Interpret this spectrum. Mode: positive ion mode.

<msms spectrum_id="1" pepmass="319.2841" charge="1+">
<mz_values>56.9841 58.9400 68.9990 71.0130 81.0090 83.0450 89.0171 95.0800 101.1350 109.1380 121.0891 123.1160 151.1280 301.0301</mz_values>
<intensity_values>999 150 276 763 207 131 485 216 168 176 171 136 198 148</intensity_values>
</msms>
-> Unassigned. RT = 941 s

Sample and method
Organism or sample type: Homo sapiens
MS platform: Orbitrap Eclipse
Material: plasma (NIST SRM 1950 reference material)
Method: MS/MS in quadrupole linear ion trap
Data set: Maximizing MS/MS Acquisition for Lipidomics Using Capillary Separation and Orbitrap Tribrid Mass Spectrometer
Tags: lipidomics, nanoLC, tribrid instrument
Accession: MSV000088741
